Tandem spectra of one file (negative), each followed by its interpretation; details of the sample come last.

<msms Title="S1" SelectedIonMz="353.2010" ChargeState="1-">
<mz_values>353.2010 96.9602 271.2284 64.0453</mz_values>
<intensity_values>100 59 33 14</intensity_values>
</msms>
Ion formula probably C16H33O6S-. Elutes at 14.2 min. Energy setting: 40.
Peak assignments: 96.9602 HO4S- | 271.2284 C16H31O3- (H2O3S lost) | 353.2010 precursor

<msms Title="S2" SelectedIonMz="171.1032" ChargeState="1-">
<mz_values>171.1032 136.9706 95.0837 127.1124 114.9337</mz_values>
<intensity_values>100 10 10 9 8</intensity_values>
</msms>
Ion formula C9H15O3-; adduct and structure open. Elutes at 14.2 min. Energy setting: 40.

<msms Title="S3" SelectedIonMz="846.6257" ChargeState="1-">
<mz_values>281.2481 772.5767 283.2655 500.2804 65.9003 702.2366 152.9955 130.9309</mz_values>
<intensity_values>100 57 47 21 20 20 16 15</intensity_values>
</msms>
Ion formula C46H89NO10P-; adduct and structure open. This scan alone may not settle the call. Elutes at 14.2 min. Energy setting: 40.

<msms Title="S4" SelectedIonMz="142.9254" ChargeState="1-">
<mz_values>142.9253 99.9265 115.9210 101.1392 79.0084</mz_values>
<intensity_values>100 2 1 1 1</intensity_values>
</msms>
Ion formula probably C3BrN2-. This scan alone may not settle the call. Elutes at 14.2 min. Energy setting: 40.

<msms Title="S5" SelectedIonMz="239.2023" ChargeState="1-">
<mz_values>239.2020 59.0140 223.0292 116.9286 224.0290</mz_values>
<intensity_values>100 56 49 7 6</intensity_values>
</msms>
Ion formula C15H27O2-; adduct and structure open. The spectrum may be mixed. Elutes at 14.2 min. Energy setting: 40.

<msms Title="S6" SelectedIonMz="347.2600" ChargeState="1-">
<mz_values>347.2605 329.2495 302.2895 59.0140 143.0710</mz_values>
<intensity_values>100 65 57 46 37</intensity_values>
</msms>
Probably FA 22:4;O, C22H36O3, as [M-H]-. Elutes at 14.1 min. Energy setting: 40.
Peak assignments: 59.0140 C2H3O2- | 143.0710 C7H11O3- | 329.2495 C22H33O2- (H2O lost) | 347.2605 precursor

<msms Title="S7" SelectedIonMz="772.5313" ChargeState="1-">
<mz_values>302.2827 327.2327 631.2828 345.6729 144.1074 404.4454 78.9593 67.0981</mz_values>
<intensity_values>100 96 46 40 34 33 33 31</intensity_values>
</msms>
Ion formula probably C45H75NO7P-. This scan alone may not settle the call. Elutes at 14.2 min. Energy setting: 40.

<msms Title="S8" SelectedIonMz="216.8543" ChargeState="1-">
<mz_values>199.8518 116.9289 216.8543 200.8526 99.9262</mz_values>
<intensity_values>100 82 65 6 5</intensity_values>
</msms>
Likely inorganic or metal-containing ion. Elutes at 14.2 min. Energy setting: 40.

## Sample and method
Organism or sample type: Mus musculus
Instrument: Thermo Q Exactive HF hybrid Orbitrap
Sample metadata: genotype: FMR1 knockout; material: anterior cingulate cortex; sample source: Anterior Cingulate Cortex; chromatography: Reversed phase; Thermo Hypersil GOLD aQ (100 x 2.1mm,1.9um); treatment: KO
Project: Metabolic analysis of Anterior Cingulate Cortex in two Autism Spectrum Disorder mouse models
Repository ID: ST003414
